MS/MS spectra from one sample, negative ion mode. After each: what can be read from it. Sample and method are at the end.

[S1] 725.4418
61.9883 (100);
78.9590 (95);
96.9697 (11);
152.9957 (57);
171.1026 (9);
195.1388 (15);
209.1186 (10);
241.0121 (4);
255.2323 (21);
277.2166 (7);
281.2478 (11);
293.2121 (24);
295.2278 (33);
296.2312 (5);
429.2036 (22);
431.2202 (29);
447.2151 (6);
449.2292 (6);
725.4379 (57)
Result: Ion formula C39H66O10P-; adduct and structure open. Class: Glycerophospholipids. Energy setting: 27.5.
Peak assignments: 78.9590 O3P-; 96.9697 H2O4P-; 152.9957 C3H6O5P-; 171.1026 C9H15O3-; 195.1388 C12H19O2-; 209.1186 C12H17O3-; 241.0121 C6H10O8P-; 255.2323 C16H31O2-; 293.2121 C18H29O3-; 295.2278 C18H31O3-; 431.2202 C21H36O7P-; 447.2151 C21H36O8P-; 725.4379 C39H66O10P- precursor

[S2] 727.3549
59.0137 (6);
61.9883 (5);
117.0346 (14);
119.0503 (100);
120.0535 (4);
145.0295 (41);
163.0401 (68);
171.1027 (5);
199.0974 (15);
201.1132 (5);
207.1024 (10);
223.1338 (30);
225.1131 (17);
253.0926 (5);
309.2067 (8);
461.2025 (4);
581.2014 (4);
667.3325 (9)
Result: Tentative formulas, best first: C36H55O15-, score 0.86. The first would be C36H56O15 as [M-H]-. Assuming C36H55O15-: assigned ions: 667.3325 C34H51O13-, 461.2025 C21H33O11-, 309.2067 C18H29O4-, 253.0926 C9H17O8-, 225.1131 C12H17O4-, 223.1338 C13H19O3-, 207.1024 C12H15O3-, 201.1132 C10H17O4-, 199.0974 C10H15O4-, 171.1027 C9H15O3-, 163.0401 C9H7O3-, 145.0295 C9H5O2-, 119.0503 C8H7O-, 117.0346 C8H5O-, 59.0137 C2H3O2-. Energy setting: 27.5.

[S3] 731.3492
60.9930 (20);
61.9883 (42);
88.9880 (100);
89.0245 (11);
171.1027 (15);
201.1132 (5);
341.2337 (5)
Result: Low-mass fragments fit 171.1027 C9H15O3-, 89.0245 C3H5O3-. Energy setting: 27.5.

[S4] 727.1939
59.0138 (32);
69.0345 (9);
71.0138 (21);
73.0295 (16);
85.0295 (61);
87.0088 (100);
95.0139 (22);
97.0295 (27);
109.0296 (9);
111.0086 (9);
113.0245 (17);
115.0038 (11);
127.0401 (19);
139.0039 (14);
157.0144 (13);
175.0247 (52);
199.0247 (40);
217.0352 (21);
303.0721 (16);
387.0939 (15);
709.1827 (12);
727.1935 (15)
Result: C28H39O22-; most likely C28H40O22 as [M-H]-. No structure assigned. Energy setting: 27.5.
Peak assignments: 59.0138 C2H3O2-; 69.0345 C4H5O-; 71.0138 C3H3O2-; 73.0295 C3H5O2-; 85.0295 C4H5O2-; 87.0088 C3H3O3-; 95.0139 C5H3O2-; 97.0295 C5H5O2-; 109.0296 C6H5O2-; 111.0086 C5H3O3-; 113.0245 C5H5O3-; 115.0038 C4H3O4-; 127.0401 C6H7O3-; 157.0144 C6H5O5-; 175.0247 C6H7O6-; 199.0247 C8H7O6-; 217.0352 C8H9O7-; 303.0721 C12H15O9-; 387.0939 C16H19O11-; 709.1827 C28H37O21- (H2O lost); 727.1935 C28H39O22- precursor

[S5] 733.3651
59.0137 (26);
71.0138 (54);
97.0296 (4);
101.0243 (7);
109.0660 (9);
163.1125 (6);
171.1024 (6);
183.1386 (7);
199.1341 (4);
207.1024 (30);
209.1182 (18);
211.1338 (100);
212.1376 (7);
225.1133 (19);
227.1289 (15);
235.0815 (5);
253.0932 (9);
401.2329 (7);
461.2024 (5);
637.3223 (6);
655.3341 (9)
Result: Tentative formulas, best first: C35H57O16-, score 0.89. Assuming C35H57O16-: main product ions: 655.3341 C33H51O13-, 637.3223 C33H49O12-, 461.2024 C21H33O11-, 401.2329 C24H33O5-, 253.0932 C9H17O8-, 227.1289 C12H19O4-, 225.1133 C12H17O4-, 211.1338 C12H19O3-, 209.1182 C12H17O3-, 207.1024 C12H15O3-, 199.1341 C11H19O3-, 183.1386 C11H19O2-, 171.1024 C9H15O3-, 163.1125 C11H15O-, 109.0660 C7H9O-, 101.0243 C4H5O3-, 97.0296 C5H5O2-, 71.0138 C3H3O2-, 59.0137 C2H3O2-. Energy setting: 27.5.

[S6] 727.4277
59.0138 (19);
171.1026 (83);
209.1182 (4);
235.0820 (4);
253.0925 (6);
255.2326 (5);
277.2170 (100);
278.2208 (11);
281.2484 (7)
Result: Low-mass fragments fit 171.1026 C9H15O3-, 59.0138 C2H3O2-. Energy setting: 27.5.

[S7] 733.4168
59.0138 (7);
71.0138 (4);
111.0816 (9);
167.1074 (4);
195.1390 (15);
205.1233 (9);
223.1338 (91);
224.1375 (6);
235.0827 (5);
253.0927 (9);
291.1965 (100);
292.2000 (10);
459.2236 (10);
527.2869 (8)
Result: Low-mass fragments fit 111.0816 C7H11O-, 59.0138 C2H3O2-. Energy setting: 27.5.

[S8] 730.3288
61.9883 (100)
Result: Tentative formulas, best first: C34H52NO16-, score 0.83. Energy setting: 27.5.

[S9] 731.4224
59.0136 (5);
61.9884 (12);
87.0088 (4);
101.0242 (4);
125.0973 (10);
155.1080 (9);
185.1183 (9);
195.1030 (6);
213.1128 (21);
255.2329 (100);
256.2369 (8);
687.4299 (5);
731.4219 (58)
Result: Low-mass fragments fit 155.1080 C9H15O2-, 125.0973 C8H13O-. Energy setting: 27.5.

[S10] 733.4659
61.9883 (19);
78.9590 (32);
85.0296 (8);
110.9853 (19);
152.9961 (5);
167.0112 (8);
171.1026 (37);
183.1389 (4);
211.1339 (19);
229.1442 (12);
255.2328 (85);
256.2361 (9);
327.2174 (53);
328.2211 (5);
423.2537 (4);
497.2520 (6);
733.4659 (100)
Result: Ion formula probably C38H70O11P-. Class: Glycerophospholipids. Energy setting: 27.5.
Peak assignments: 78.9590 O3P-; 85.0296 C4H5O2-; 110.9853 CH4O4P-; 152.9961 C3H6O5P-; 167.0112 C4H8O5P-; 171.1026 C9H15O3-; 183.1389 C11H19O2-; 211.1339 C12H19O3-; 229.1442 C12H21O4-; 255.2328 C16H31O2-; 327.2174 C18H31O5-; 423.2537 C20H40O7P-; 497.2520 C22H42O10P-; 733.4659 C38H70O11P- precursor

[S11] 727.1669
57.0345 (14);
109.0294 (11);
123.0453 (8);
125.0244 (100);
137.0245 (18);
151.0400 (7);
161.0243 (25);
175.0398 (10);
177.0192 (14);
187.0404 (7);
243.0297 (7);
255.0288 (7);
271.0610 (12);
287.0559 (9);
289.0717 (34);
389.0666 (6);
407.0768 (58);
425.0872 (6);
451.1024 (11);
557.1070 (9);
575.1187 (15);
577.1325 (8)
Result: Ion formula probably C38H31O15-. Energy setting: 27.5.
Peak assignments: 57.0345 C3H5O-; 109.0294 C6H5O2-; 123.0453 C7H7O2-; 125.0244 C6H5O3-; 137.0245 C7H5O3-; 151.0400 C8H7O3-; 161.0243 C9H5O3-; 175.0398 C10H7O3-; 177.0192 C9H5O4-; 187.0404 C11H7O3-; 243.0297 C13H7O5-; 271.0610 C15H11O5-; 287.0559 C15H11O6-; 289.0717 C15H13O6-; 389.0666 C22H13O7-; 407.0768 C22H15O8-; 425.0872 C22H17O9-; 575.1187 C30H23O12-

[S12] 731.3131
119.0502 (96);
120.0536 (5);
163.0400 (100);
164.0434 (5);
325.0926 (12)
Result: Ion formula probably C34H51O17-. Energy setting: 27.5.
Peak assignments: 119.0502 C8H7O-; 163.0400 C9H7O3-; 325.0926 C15H17O8-

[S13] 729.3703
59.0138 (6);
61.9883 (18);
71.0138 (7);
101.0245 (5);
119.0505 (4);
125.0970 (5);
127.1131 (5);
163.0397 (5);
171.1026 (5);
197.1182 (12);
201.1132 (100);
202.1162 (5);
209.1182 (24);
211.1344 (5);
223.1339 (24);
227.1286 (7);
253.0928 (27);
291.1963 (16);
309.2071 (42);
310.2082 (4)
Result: Low-mass fragments fit 171.1026 C9H15O3-, 125.0970 C8H13O-, 71.0138 C3H3O2-, 59.0138 C2H3O2-. Energy setting: 27.5.

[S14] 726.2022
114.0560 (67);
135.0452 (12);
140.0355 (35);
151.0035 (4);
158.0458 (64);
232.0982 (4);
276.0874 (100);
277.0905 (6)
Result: Low-mass fragments fit 140.0355 C6H6NO3-, 114.0560 C5H8NO2-. Tentative formulas, best first: C35H36NO16-, score 0.08. Energy setting: 27.5.

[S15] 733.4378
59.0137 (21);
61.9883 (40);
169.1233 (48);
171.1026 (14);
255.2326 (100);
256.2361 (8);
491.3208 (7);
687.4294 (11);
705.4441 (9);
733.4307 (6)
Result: Low-mass fragments fit 171.1026 C9H15O3-, 169.1233 C10H17O2-, 59.0137 C2H3O2-. Energy setting: 27.5.

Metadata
Organism listed for the study: Saraca dives
Instrument: Q Exactive
Data set: Reference metabolome of Saraca dives, several tissues, redundant spectra removed
